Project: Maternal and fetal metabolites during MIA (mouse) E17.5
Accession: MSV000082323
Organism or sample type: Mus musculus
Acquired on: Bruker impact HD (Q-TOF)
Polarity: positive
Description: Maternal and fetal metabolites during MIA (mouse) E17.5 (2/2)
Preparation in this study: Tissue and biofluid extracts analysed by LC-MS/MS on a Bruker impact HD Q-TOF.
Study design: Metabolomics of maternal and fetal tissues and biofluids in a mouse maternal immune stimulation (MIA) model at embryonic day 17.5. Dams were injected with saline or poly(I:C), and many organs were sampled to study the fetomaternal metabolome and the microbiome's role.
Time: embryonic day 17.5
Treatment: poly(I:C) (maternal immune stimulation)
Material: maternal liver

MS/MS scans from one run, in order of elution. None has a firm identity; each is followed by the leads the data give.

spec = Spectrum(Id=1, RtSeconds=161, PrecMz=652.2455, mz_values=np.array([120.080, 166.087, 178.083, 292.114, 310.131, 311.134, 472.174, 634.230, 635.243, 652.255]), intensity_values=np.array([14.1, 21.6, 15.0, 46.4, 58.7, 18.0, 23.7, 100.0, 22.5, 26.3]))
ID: Ion C27H42NO17+, likely [M+H]+ of C27H41NO17; structure open. This scan alone may not settle the call.
Peak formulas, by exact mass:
- 634.230 C27H40NO16+ (H2O lost)
- 310.131 C15H20NO6+
- 292.114 C22H14N+
- 166.087 C9H12NO2+
- 120.080 C8H10N+

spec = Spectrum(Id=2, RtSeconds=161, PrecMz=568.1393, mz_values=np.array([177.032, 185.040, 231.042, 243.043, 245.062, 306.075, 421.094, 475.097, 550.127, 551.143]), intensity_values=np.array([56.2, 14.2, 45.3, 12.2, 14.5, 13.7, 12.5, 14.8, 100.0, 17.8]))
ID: Precursor loses H2O to 550.127. Candidate ion formulas, none certain: C23H26N3O14+ (93% of fragment height); C27H26N3O9S+ (87% of fragment height).

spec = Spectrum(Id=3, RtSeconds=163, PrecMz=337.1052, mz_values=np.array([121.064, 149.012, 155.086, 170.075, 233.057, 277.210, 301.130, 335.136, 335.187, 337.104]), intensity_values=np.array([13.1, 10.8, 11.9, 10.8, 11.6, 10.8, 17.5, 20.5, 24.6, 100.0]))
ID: Precursor loses HCl to 301.130. Low-mass fragments fit 155.086 C12H11+.

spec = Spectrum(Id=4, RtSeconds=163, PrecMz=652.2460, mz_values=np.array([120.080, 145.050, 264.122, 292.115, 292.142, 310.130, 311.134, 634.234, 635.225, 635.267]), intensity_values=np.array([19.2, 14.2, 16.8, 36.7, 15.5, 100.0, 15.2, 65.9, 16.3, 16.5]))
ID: Ion formula probably C27H42NO17+.
Peak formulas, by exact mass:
- 634.234 C27H40NO16+ (H2O lost)
- 310.130 C15H20NO6+
- 292.142 C12H22NO7+
- 264.122 C14H18NO4+
- 145.050 C6H9O4+
- 120.080 C8H10N+

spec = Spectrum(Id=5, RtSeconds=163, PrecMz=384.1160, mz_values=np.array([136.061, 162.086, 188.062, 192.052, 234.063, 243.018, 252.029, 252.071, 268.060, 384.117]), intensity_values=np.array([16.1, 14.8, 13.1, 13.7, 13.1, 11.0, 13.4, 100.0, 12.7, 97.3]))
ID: [M+H]+ of C14H17N5O8, probably S-N6-succinyladenosine, O=C(O)CC(Nc1ncnc2c1ncn2C1OC(CO)C(O)C1O)C(=O)O. Class: Purine nucleosides.
Chance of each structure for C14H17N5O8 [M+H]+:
- S-N6-succinyladenosine, O=C(O)CC(Nc1ncnc2c1ncn2C1OC(CO)C(O)C1O)C(=O)O: 0.79
- not listed: 0.21

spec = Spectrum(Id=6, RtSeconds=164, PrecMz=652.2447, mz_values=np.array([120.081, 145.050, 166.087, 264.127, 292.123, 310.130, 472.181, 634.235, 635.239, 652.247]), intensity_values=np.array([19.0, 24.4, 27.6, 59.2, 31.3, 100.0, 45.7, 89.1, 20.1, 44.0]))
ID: Ion formula probably C27H42NO17+.
Peak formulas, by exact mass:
- 652.247 C27H42NO17+ precursor
- 634.235 C27H40NO16+ (H2O lost)
- 472.181 C21H30NO11+ (C6H12O6 lost)
- 310.130 C15H20NO6+
- 166.087 C9H12NO2+
- 145.050 C6H9O4+
- 120.081 C8H10N+

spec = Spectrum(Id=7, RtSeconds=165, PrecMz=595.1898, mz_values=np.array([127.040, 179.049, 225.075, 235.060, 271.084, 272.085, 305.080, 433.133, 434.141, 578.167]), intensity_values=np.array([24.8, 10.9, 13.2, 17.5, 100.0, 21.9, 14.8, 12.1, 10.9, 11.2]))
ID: Precursor loses NH3 to 578.167, C12H20O10 to 271.084.

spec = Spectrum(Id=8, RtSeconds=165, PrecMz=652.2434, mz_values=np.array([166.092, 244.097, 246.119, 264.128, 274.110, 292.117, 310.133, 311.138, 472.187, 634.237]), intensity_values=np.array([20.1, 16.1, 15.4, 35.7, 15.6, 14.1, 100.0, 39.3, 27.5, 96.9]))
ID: Ion formula probably C27H42NO17+.

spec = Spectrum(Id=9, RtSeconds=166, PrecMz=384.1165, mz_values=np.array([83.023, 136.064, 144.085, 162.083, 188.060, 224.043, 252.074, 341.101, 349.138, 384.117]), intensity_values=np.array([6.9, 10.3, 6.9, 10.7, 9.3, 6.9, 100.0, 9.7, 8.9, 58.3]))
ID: Tentatively S-N6-succinyladenosine, O=C(O)CC(Nc1ncnc2c1ncn2C1OC(CO)C(O)C1O)C(=O)O (C14H17N5O8, [M+H]+).
Chance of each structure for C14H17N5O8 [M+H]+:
- S-N6-succinyladenosine, O=C(O)CC(Nc1ncnc2c1ncn2C1OC(CO)C(O)C1O)C(=O)O: 0.53
- not listed: 0.47
Peak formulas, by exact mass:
- 384.117 C14H18N5O8+ precursor
- 252.074 C9H10N5O4+ (C5H8O4 lost)
- 224.043 C7H6N5O4+ (C7H12O4 lost)
- 83.023 C3H3N2O+

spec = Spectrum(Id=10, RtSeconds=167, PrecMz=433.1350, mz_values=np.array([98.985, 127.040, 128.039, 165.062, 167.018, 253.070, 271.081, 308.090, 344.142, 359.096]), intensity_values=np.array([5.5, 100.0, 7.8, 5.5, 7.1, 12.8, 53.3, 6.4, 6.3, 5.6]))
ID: Ion C18H25O12+, likely [M+H]+ of C18H24O12; structure open.
Peak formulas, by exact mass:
- 359.096 C15H19O10+ (C3H6O2 lost)
- 271.081 C12H15O7+ (C6H10O5 lost)
- 253.070 C12H13O6+ (C6H12O6 lost)
- 167.018 C4H7O7+
- 127.040 C6H7O3+

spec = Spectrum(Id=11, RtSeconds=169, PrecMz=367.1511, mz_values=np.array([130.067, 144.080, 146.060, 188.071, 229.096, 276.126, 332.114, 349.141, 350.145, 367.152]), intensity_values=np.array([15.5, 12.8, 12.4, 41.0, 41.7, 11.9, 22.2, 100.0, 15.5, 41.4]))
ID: [M+H]+ of C17H22N2O7; probably 1-beta-D-Glucopyranosyl-L-tryptophan, NC(Cc1cn(C2OC(CO)C(O)C(O)C2O)c2ccccc12)C(=O)O or a near isomer.
Chance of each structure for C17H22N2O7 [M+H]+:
- Tryptophan 2-C-mannoside, NC(Cc1c(C2OC(CO)C(O)C(O)C2O)[nH]c2ccccc12)C(=O)O: 0.30
- 1-beta-D-Glucopyranosyl-L-tryptophan, NC(Cc1cn(C2OC(CO)C(O)C(O)C2O)c2ccccc12)C(=O)O: 0.22
- O=C(O)C1Cc2c([nH]c3ccccc23)C(C(O)C(O)C(O)C(O)CO)N1: 0.03
- not listed: 0.45
Peak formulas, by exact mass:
- 367.152 C17H23N2O7+ precursor
- 349.141 C17H21N2O6+ (H2O lost)
- 332.114 C17H18NO6+ (H2O + NH3 lost)
- 229.096 C13H13N2O2+ (C4H10O5 lost)
- 188.071 C11H10NO2+ (C6H13NO5 lost)
- 146.060 C9H8NO+
- 144.080 C10H10N+

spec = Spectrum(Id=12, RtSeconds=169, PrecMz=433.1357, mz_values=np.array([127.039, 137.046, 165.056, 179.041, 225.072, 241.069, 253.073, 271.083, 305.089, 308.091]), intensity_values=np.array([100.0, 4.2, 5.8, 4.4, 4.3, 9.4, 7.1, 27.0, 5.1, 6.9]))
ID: Ion C18H25O12+, likely [M+H]+ of C18H24O12; structure open.
Peak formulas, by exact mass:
- 305.089 C12H17O9+ (C6H8O3 lost)
- 271.083 C12H15O7+ (C6H10O5 lost)
- 253.073 C12H13O6+ (C6H12O6 lost)
- 241.069 C11H13O6+ (C7H12O6 lost)
- 165.056 C9H9O3+
- 127.039 C6H7O3+

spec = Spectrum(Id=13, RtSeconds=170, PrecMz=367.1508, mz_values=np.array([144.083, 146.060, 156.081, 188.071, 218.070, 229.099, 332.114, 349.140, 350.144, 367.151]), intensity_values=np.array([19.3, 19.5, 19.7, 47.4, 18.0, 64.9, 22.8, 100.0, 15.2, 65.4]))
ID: [M+H]+ of C17H22N2O7; probably 1-beta-D-Glucopyranosyl-L-tryptophan, NC(Cc1cn(C2OC(CO)C(O)C(O)C2O)c2ccccc12)C(=O)O or a near isomer.
Chance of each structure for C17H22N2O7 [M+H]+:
- Tryptophan 2-C-mannoside, NC(Cc1c(C2OC(CO)C(O)C(O)C2O)[nH]c2ccccc12)C(=O)O: 0.30
- 1-beta-D-Glucopyranosyl-L-tryptophan, NC(Cc1cn(C2OC(CO)C(O)C(O)C2O)c2ccccc12)C(=O)O: 0.22
- O=C(O)C1Cc2c([nH]c3ccccc23)C(C(O)C(O)C(O)C(O)CO)N1: 0.03
- not listed: 0.45
Peak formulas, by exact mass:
- 367.151 C17H23N2O7+ precursor
- 349.140 C17H21N2O6+ (H2O lost)
- 332.114 C17H18NO6+ (H2O + NH3 lost)
- 229.099 C13H13N2O2+ (C4H10O5 lost)
- 188.071 C11H10NO2+ (C6H13NO5 lost)
- 156.081 C11H10N+
- 146.060 C9H8NO+

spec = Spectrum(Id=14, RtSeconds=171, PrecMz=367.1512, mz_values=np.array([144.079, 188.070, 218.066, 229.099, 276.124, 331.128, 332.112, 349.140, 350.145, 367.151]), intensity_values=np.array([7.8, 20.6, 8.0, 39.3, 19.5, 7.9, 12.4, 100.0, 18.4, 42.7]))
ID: [M+H]+ of C17H22N2O7; probably 1-beta-D-Glucopyranosyl-L-tryptophan, NC(Cc1cn(C2OC(CO)C(O)C(O)C2O)c2ccccc12)C(=O)O or a near isomer.
Chance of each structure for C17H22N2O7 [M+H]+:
- Tryptophan 2-C-mannoside, NC(Cc1c(C2OC(CO)C(O)C(O)C2O)[nH]c2ccccc12)C(=O)O: 0.30
- 1-beta-D-Glucopyranosyl-L-tryptophan, NC(Cc1cn(C2OC(CO)C(O)C(O)C2O)c2ccccc12)C(=O)O: 0.22
- O=C(O)C1Cc2c([nH]c3ccccc23)C(C(O)C(O)C(O)C(O)CO)N1: 0.03
- not listed: 0.45
Peak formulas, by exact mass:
- 367.151 C17H23N2O7+ precursor
- 349.140 C17H21N2O6+ (H2O lost)
- 332.112 C17H18NO6+ (H2O + NH3 lost)
- 331.128 C17H19N2O5+ (2 H2O lost)
- 276.124 C15H18NO4+ (C2H5NO3 lost)
- 229.099 C13H13N2O2+ (C4H10O5 lost)
- 218.066 C8H12NO6+ (C9H11NO lost)
- 188.070 C11H10NO2+ (C6H13NO5 lost)

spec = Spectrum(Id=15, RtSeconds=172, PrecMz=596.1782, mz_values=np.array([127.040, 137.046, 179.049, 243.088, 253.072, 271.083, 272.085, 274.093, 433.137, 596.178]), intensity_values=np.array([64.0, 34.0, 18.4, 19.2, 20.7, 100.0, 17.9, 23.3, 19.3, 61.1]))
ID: Candidate ion formulas, none certain: C30H30NO12+ (92% of fragment height).

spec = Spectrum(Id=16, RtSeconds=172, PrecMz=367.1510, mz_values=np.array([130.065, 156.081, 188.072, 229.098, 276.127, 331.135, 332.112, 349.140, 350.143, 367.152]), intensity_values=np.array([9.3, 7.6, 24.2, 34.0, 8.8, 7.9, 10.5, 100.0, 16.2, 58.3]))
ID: [M+H]+ of C17H22N2O7; probably 1-beta-D-Glucopyranosyl-L-tryptophan, NC(Cc1cn(C2OC(CO)C(O)C(O)C2O)c2ccccc12)C(=O)O or a near isomer.
Chance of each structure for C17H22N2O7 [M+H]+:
- Tryptophan 2-C-mannoside, NC(Cc1c(C2OC(CO)C(O)C(O)C2O)[nH]c2ccccc12)C(=O)O: 0.30
- 1-beta-D-Glucopyranosyl-L-tryptophan, NC(Cc1cn(C2OC(CO)C(O)C(O)C2O)c2ccccc12)C(=O)O: 0.22
- O=C(O)C1Cc2c([nH]c3ccccc23)C(C(O)C(O)C(O)C(O)CO)N1: 0.03
- not listed: 0.45
Peak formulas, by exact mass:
- 367.152 C17H23N2O7+ precursor
- 349.140 C17H21N2O6+ (H2O lost)
- 332.112 C17H18NO6+ (H2O + NH3 lost)
- 229.098 C13H13N2O2+ (C4H10O5 lost)
- 188.072 C11H10NO2+ (C6H13NO5 lost)
- 156.081 C11H10N+
- 130.065 C9H8N+

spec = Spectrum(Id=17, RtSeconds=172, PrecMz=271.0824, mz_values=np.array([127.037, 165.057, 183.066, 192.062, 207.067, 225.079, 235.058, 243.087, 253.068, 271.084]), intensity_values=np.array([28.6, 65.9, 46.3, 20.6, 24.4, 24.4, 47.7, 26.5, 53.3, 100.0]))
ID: Ion formula probably C12H15O7+.

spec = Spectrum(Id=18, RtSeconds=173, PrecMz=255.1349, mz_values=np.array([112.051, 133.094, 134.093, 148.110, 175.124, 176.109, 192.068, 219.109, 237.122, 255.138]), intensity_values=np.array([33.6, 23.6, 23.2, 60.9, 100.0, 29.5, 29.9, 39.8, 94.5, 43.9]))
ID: Tentatively pyrraline, NC(CCCCn1c(C=O)ccc1CO)C(=O)O (C12H18N2O4, [M+H]+).

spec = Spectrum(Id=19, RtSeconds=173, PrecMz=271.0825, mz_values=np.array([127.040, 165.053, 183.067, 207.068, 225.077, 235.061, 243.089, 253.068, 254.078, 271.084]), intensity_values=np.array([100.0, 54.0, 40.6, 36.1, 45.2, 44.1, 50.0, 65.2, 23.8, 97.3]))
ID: Ion formula C12H15O7+; adduct and structure open. This scan alone may not settle the call.

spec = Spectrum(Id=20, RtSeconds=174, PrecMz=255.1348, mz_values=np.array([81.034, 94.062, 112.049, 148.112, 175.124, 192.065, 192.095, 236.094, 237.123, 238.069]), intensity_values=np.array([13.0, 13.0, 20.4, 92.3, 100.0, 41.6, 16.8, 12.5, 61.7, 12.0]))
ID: [M+H]+ of C12H18N2O4, probably pyrraline, NC(CCCCn1c(C=O)ccc1CO)C(=O)O.
Chance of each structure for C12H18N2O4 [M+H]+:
- pyrraline, NC(CCCCn1c(C=O)ccc1CO)C(=O)O: 0.79
- not listed: 0.21
Peak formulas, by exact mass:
- 237.123 C12H17N2O3+ (H2O lost)
- 192.065 C10H10NO3+ (C2H9NO lost)
- 175.124 C11H15N2+ (CH4O4 lost)
- 148.112 C10H14N+ (C2H5NO4 lost)
- 81.034 C5H5O+ (C7H14N2O3 lost)

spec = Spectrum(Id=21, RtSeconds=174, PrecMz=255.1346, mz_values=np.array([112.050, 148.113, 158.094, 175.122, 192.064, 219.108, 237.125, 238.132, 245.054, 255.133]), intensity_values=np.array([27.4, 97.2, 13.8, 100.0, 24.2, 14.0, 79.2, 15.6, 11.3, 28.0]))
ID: Tentatively pyrraline, NC(CCCCn1c(C=O)ccc1CO)C(=O)O (C12H18N2O4, [M+H]+).
Chance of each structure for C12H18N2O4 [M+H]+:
- pyrraline, NC(CCCCn1c(C=O)ccc1CO)C(=O)O: 0.52
- not listed: 0.48
Peak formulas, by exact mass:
- 255.133 C12H19N2O4+ precursor
- 237.125 C12H17N2O3+ (H2O lost)
- 192.064 C10H10NO3+ (C2H9NO lost)
- 175.122 C11H15N2+ (CH4O4 lost)
- 148.113 C10H14N+ (C2H5NO4 lost)

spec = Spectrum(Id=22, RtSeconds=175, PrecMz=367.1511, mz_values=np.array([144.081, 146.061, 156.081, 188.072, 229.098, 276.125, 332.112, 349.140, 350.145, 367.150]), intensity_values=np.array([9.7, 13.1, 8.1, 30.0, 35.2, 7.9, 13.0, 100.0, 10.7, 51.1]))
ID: [M+H]+ of C17H22N2O7; probably 1-beta-D-Glucopyranosyl-L-tryptophan, NC(Cc1cn(C2OC(CO)C(O)C(O)C2O)c2ccccc12)C(=O)O or a near isomer.
Chance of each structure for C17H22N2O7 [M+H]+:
- Tryptophan 2-C-mannoside, NC(Cc1c(C2OC(CO)C(O)C(O)C2O)[nH]c2ccccc12)C(=O)O: 0.30
- 1-beta-D-Glucopyranosyl-L-tryptophan, NC(Cc1cn(C2OC(CO)C(O)C(O)C2O)c2ccccc12)C(=O)O: 0.22
- O=C(O)C1Cc2c([nH]c3ccccc23)C(C(O)C(O)C(O)C(O)CO)N1: 0.03
- not listed: 0.45
Peak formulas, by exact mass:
- 367.150 C17H23N2O7+ precursor
- 349.140 C17H21N2O6+ (H2O lost)
- 332.112 C17H18NO6+ (H2O + NH3 lost)
- 276.125 C15H18NO4+ (C2H5NO3 lost)
- 229.098 C13H13N2O2+ (C4H10O5 lost)
- 188.072 C11H10NO2+ (C6H13NO5 lost)
- 156.081 C11H10N+
- 146.061 C9H8NO+
- 144.081 C10H10N+

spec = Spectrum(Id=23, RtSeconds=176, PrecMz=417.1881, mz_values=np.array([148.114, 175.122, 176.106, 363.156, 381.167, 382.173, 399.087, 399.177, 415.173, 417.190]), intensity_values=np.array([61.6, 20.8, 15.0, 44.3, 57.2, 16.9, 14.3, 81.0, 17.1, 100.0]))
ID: Precursor loses H2O to 399.177, 2 H2O to 381.167, 3 H2O to 363.156. Low-mass fragments fit 148.114 C10H14N+. Candidate ion formulas, none certain: C18H29N2O9+ (80% of fragment height).

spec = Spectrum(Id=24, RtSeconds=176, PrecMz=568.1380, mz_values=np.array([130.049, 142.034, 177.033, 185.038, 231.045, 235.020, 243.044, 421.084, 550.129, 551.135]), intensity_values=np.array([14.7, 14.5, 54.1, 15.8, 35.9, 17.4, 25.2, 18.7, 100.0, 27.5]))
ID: Precursor loses H2O to 550.129. Candidate ion formulas, none certain: C27H26N3O9S+ (97% of fragment height).

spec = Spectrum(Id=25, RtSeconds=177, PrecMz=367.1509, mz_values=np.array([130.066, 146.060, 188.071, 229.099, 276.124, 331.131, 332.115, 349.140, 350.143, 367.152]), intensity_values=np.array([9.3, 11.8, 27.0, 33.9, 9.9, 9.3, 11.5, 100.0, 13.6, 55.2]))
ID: [M+H]+ of C17H22N2O7; probably 1-beta-D-Glucopyranosyl-L-tryptophan, NC(Cc1cn(C2OC(CO)C(O)C(O)C2O)c2ccccc12)C(=O)O or a near isomer.
Chance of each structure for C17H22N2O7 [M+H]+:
- Tryptophan 2-C-mannoside, NC(Cc1c(C2OC(CO)C(O)C(O)C2O)[nH]c2ccccc12)C(=O)O: 0.30
- 1-beta-D-Glucopyranosyl-L-tryptophan, NC(Cc1cn(C2OC(CO)C(O)C(O)C2O)c2ccccc12)C(=O)O: 0.22
- O=C(O)C1Cc2c([nH]c3ccccc23)C(C(O)C(O)C(O)C(O)CO)N1: 0.03
- not listed: 0.45
Peak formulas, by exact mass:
- 367.152 C17H23N2O7+ precursor
- 349.140 C17H21N2O6+ (H2O lost)
- 332.115 C17H18NO6+ (H2O + NH3 lost)
- 331.131 C17H19N2O5+ (2 H2O lost)
- 276.124 C15H18NO4+ (C2H5NO3 lost)
- 229.099 C13H13N2O2+ (C4H10O5 lost)
- 188.071 C11H10NO2+ (C6H13NO5 lost)
- 146.060 C9H8NO+
- 130.066 C9H8N+

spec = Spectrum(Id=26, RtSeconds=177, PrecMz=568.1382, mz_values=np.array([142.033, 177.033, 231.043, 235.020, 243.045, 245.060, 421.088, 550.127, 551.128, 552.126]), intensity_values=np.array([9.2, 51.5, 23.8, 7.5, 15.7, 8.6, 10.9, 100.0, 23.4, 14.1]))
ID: Precursor loses H2O to 550.127. Candidate ion formulas, none certain: C27H26N3O9S+ (82% of fragment height).

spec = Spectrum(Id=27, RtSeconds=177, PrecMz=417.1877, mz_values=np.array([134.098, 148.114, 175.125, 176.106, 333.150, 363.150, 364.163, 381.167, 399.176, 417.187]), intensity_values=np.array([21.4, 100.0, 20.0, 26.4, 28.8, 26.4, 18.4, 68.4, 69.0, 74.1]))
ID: Precursor loses H2O to 399.176, 2 H2O to 381.167. Low-mass fragments fit 148.114 C10H14N+.

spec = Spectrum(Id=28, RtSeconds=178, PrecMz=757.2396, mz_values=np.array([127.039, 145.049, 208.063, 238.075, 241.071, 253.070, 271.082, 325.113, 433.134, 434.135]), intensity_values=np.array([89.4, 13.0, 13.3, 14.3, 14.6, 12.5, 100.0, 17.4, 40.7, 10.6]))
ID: Precursor loses C12H20O10 to 433.134. Candidate ion formulas, none certain: C31H41N4O18+ (100% of fragment height).

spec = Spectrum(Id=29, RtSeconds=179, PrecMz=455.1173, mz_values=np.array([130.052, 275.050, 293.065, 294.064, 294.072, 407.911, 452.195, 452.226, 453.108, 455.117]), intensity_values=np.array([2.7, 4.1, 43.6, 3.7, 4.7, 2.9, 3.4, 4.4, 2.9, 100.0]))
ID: Ion C18H24NaO12+, likely [M+Na]+ of C18H24O12; structure open. This scan alone may not settle the call.
Chance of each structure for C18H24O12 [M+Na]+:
- Griselinoside, COC(=O)C1=COC(OC2OC(CO)C(O)C(O)C2O)C2C(C(=O)OC)CC(=O)C12: 0.15
- Asperulosidic acid, CC(=O)OCC1=CC(O)C2C(C(=O)O)=COC(OC3OC(CO)C(O)C(O)C3O)C12: 0.03
- not listed: 0.82

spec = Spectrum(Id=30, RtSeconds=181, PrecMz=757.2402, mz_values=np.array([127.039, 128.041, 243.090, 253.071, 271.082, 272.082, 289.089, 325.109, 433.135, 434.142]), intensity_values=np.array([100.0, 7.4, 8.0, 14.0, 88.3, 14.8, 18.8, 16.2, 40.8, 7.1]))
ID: Precursor loses C12H20O10 to 433.135. Candidate ion formulas, none certain: C43H37N2O11+ (93% of fragment height).

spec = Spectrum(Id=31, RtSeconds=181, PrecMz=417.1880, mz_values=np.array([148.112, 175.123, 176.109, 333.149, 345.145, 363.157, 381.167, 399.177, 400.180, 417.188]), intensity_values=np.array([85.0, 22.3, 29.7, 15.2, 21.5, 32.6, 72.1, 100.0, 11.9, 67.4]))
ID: Precursor loses H2O to 399.177, 2 H2O to 381.167, 3 H2O to 363.157. Candidate ion formulas, none certain: C18H29N2O9+ (87% of fragment height). If right, neutral C18H28N2O9, [M+H]+. If C18H29N2O9+: assigned ions: 399.177 C18H27N2O8+, 381.167 C18H25N2O7+, 363.157 C18H23N2O6+, 345.145 C18H21N2O5+, 176.109 C11H14NO+, 175.123 C11H15N2+, 148.112 C10H14N+.

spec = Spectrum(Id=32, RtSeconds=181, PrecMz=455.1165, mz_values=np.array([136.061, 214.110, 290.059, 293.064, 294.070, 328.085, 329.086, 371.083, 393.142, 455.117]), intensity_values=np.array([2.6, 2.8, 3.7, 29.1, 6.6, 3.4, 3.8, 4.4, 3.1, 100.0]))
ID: Ion C18H24NaO12+, likely [M+Na]+ of C18H24O12; structure open.
Chance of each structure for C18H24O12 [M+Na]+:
- Griselinoside, COC(=O)C1=COC(OC2OC(CO)C(O)C(O)C2O)C2C(C(=O)OC)CC(=O)C12: 0.21
- Asperulosidic acid, CC(=O)OCC1=CC(O)C2C(C(=O)O)=COC(OC3OC(CO)C(O)C(O)C3O)C12: 0.05
- not listed: 0.74
Peak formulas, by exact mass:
- 455.117 C18H24NaO12+ precursor
- 293.064 C12H14NaO7+ (C6H10O5 lost)

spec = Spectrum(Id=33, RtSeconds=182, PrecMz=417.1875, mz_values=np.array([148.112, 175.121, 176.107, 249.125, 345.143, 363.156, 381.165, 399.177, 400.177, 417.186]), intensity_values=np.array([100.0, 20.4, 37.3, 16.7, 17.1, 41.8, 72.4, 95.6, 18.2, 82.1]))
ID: Precursor loses H2O to 399.177, 2 H2O to 381.165, 3 H2O to 363.156. Candidate ion formulas, none certain: C18H29N2O9+ (86% of fragment height); C22H29N2O4S+ (93% of fragment height). If right, neutral C18H28N2O9, [M+H]+. If C18H29N2O9+: fragment formulas: 399.177 C18H27N2O8+, 381.165 C18H25N2O7+, 363.156 C18H23N2O6+, 345.143 C18H21N2O5+, 249.125 C13H17N2O3+, 176.107 C11H14NO+, 148.112 C10H14N+.

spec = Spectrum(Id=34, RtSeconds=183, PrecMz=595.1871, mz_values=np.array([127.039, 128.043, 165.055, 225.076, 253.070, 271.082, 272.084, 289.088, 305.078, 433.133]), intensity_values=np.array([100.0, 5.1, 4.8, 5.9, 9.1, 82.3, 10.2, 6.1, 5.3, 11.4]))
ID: Precursor loses C6H10O5 to 433.133, C12H20O10 to 271.082. Candidate ion formulas, none certain: C29H31N4O8S+ (96% of fragment height). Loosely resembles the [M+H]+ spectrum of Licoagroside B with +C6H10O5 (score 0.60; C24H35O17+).
